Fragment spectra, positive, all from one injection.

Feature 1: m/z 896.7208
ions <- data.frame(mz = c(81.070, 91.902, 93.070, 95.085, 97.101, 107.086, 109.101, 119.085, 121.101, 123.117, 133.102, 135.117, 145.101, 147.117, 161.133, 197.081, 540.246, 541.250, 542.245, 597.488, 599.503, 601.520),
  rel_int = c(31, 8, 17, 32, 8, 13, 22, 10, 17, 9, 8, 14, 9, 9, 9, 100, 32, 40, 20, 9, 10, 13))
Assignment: By mass alone: 161.133 C12H17+, 147.117 C11H15+, 145.101 C11H13+, 135.117 C10H15+, 133.102 C10H13+, 123.117 C9H15+, 119.085 C9H11+, 109.101 C8H13+, 107.086 C8H11+, 97.101 C7H13+, 95.085 C7H11+, 93.070 C7H9+, 81.070 C6H9+. Retention time: 804 s.

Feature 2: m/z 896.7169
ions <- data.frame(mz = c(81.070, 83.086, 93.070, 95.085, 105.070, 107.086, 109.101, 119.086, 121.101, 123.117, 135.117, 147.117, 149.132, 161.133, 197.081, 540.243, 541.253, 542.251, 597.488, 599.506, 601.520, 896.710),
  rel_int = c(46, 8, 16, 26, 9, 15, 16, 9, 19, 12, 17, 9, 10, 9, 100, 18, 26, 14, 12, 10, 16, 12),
  ion = c("C6H9+", "C6H11+", "C7H9+", "C7H11+", "C8H9+", "C8H11+", "C8H13+", "C9H11+", NA, "C9H15+", "C10H15+", "C11H15+", "C11H17+", "C12H17+", "C10H13O4+", NA, NA, NA, "C39H65O4+", "C39H67O4+", "C39H69O4+", "C59H94NO5+ (precursor)"))
Assignment: Best ion formula, uncertain: C59H94NO5+. Retention time: 802 s.

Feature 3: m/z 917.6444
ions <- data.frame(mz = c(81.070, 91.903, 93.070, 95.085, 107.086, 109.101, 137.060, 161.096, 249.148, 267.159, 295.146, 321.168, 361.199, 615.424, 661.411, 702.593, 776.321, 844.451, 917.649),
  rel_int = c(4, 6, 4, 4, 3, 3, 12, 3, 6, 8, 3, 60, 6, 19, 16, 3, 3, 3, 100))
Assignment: By mass alone: 107.086 C8H11+, 95.085 C7H11+, 93.070 C7H9+, 81.070 C6H9+. Retention time: 804 s.

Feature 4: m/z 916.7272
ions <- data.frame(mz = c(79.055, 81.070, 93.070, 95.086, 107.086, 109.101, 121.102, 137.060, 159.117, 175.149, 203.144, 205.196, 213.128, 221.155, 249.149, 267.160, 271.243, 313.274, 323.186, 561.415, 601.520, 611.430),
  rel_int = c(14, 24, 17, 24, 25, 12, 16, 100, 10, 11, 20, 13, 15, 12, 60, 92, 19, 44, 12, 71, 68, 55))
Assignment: By mass alone: 159.117 C12H15+, 109.101 C8H13+, 107.086 C8H11+, 95.086 C7H11+, 93.070 C7H9+, 81.070 C6H9+, 79.055 C6H7+. Retention time: 810 s.

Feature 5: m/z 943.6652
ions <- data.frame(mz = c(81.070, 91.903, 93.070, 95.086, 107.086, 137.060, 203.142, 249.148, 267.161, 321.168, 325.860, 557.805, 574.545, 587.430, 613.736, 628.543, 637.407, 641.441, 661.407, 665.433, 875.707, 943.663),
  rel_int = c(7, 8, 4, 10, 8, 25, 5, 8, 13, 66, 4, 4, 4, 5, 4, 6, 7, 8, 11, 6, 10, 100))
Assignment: By mass alone: 137.060 C8H9O2+, 107.086 C8H11+, 95.086 C7H11+, 93.070 C7H9+, 81.070 C6H9+. Retention time: 805 s.

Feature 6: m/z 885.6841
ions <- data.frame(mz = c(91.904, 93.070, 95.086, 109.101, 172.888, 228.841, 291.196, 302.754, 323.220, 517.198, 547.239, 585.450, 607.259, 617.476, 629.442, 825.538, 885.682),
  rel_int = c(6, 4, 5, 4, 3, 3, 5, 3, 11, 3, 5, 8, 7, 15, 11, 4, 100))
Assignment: By mass alone: 109.101 C8H13+, 95.086 C7H11+, 93.070 C7H9+. Retention time: 808 s.

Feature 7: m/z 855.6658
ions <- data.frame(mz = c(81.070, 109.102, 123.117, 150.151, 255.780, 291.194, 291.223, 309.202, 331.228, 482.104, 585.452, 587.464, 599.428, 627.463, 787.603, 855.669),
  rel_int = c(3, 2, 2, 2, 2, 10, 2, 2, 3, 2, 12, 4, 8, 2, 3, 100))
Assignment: Losses from the precursor: C5H8 to 787.603. By mass alone: 123.117 C9H15+, 81.070 C6H9+. Retention time: 807 s.

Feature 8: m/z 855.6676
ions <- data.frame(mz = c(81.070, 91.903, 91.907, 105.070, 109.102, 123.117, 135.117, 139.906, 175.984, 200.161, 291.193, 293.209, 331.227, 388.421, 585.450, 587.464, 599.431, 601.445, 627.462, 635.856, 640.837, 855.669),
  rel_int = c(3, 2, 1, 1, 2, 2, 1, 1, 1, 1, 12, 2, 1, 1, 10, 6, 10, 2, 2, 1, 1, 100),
  ion = c("C6H9+", NA, NA, "C8H9+", "C8H13+", "C9H15+", "C10H15+", NA, NA, NA, "C16H28NaO3+", "C16H30NaO3+", "C21H31O3+", NA, NA, "C35H64NaO5+", "C35H60NaO6+", NA, "C37H64NaO6+", NA, NA, "C51H92NaO8+ (precursor)"))
Assignment: Best ion formula, uncertain: C51H92NaO8+. Retention time: 811 s.

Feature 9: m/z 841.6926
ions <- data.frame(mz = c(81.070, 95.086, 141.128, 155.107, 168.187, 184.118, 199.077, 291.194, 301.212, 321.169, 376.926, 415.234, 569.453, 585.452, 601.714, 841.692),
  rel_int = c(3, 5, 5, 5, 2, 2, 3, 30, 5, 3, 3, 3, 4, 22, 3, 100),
  ion = c("C6H9+", "C7H11+", "C9H17O+", "C9H15O2+", NA, NA, NA, "C16H28NaO3+", NA, "C18H25O5+", NA, NA, "C35H62NaO4+", NA, NA, "C51H94NaO7+ (precursor)"))
Assignment: Best ion formula, uncertain: C51H94NaO7+. Retention time: 797 s.

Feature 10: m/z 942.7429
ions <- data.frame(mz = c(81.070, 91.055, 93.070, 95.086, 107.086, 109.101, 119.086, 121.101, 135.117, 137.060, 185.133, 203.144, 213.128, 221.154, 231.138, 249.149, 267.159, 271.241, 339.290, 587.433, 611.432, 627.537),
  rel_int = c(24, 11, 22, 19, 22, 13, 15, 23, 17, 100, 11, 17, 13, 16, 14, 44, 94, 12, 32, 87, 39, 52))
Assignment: By mass alone: 135.117 C10H15+, 119.086 C9H11+, 109.101 C8H13+, 107.086 C8H11+, 95.086 C7H11+, 93.070 C7H9+, 91.055 C7H7+, 81.070 C6H9+. Retention time: 809 s.

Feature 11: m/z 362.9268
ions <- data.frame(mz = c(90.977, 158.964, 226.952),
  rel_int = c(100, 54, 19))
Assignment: Reads as inorganic or metal-containing ion. Retention time: 810 s.

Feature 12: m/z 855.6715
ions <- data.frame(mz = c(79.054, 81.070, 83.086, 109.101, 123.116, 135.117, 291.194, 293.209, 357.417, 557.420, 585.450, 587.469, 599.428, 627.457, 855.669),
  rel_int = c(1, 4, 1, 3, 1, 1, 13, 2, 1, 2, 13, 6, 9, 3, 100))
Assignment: By mass alone: 135.117 C10H15+, 123.116 C9H15+, 109.101 C8H13+, 83.086 C6H11+, 81.070 C6H9+, 79.054 C6H7+. Retention time: 810 s.

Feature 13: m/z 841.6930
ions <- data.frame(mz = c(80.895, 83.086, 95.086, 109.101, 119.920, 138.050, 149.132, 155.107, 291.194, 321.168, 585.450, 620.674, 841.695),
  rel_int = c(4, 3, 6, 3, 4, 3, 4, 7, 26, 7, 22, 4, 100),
  ion = c(NA, "C6H11+", "C7H11+", "C8H13+", NA, NA, "C11H17+", "C9H15O2+", "C16H28NaO3+", "C16H26NaO5+", "C35H62NaO5+", NA, "C51H94NaO7+ (precursor)"))
Assignment: Best ion formula, uncertain: C51H94NaO7+. Retention time: 806 s.

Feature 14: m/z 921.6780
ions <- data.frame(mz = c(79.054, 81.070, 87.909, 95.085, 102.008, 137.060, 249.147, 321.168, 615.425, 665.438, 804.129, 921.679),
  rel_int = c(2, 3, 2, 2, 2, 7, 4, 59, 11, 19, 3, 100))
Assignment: By mass alone: 137.060 C8H9O2+, 81.070 C6H9+. Retention time: 808 s.

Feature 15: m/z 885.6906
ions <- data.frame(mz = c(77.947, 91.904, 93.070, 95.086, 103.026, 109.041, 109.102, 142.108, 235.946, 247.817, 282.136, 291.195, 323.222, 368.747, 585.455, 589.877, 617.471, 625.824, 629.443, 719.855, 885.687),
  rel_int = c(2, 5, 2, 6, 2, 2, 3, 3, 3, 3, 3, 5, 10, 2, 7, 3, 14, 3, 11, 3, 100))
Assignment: By mass alone: 142.108 C5H12N5+, 109.102 C8H13+, 95.086 C7H11+, 93.070 C7H9+. Retention time: 811 s.

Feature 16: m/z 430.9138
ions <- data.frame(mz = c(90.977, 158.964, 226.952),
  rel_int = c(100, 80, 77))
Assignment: Likely salt cluster ion: C6H6O12Na7+. Retention time: 802 s.

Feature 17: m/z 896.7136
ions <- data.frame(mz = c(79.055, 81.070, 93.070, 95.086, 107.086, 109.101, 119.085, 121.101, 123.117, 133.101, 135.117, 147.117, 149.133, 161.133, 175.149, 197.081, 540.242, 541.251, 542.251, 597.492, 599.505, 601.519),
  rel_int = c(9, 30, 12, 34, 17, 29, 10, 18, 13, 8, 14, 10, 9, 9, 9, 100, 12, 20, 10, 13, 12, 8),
  ion = c("C6H7+", "C6H9+", "C7H9+", "C7H11+", "C8H11+", "C8H13+", "C9H11+", NA, "C9H15+", "C10H13+", "C10H15+", "C11H15+", "C11H17+", "C12H17+", "C13H19+", "C10H13O4+", NA, NA, NA, "C42H63NO+•", "C39H67O4+", "C39H69O4+"))
Assignment: Best ion formula, uncertain: C59H94NO5+. Retention time: 801 s.

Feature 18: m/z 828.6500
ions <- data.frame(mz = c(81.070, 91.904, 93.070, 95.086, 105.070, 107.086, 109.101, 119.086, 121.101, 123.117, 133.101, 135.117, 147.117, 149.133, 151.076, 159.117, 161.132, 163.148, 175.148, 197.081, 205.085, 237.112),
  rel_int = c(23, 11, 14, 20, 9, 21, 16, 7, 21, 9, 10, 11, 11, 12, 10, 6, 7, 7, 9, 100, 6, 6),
  ion = c("C6H9+", NA, "C7H9+", "C7H11+", "C8H9+", "C8H11+", "C8H13+", "C9H11+", NA, "C9H15+", "C10H13+", "C10H15+", "C11H15+", "C11H17+", "C9H11O2+", "C12H15+", "C12H17+", "C12H19+", "C13H19+", "C10H13O4+", "C12H13O3+", "C13H17O4+"))
Assignment: Best ion formula, uncertain: C54H86NO5+. Retention time: 805 s.

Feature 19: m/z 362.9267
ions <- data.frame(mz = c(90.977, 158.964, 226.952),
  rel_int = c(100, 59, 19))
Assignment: Reads as inorganic or metal-containing ion. Retention time: 805 s.

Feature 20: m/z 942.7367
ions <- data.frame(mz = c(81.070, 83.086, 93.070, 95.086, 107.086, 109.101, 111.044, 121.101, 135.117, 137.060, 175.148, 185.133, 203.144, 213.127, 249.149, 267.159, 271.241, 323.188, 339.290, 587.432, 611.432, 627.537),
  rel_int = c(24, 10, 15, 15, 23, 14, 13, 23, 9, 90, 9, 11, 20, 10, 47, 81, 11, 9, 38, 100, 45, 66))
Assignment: By mass alone: 135.117 C10H15+, 111.044 C6H7O2+, 109.101 C8H13+, 107.086 C8H11+, 95.086 C7H11+, 93.070 C7H9+, 83.086 C6H11+, 81.070 C6H9+. Retention time: 810 s.

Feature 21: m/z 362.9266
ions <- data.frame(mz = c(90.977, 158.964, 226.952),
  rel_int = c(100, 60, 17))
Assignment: Likely salt cluster ion: C5H5O10Na6+. Retention time: 799 s.

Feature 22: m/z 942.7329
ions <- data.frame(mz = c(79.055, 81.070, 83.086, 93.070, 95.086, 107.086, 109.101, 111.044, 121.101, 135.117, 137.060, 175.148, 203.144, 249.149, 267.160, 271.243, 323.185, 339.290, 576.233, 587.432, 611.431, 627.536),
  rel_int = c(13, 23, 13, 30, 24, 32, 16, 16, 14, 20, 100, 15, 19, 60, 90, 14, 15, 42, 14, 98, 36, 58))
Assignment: By mass alone: 135.117 C10H15+, 111.044 C6H7O2+, 109.101 C8H13+, 107.086 C8H11+, 95.086 C7H11+, 93.070 C7H9+, 83.086 C6H11+, 81.070 C6H9+, 79.055 C6H7+. Retention time: 811 s.

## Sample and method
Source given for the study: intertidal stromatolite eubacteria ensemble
Instrument: Q Exactive
Preparation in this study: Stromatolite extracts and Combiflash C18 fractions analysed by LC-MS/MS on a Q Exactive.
Setting: intertidal pool
Title: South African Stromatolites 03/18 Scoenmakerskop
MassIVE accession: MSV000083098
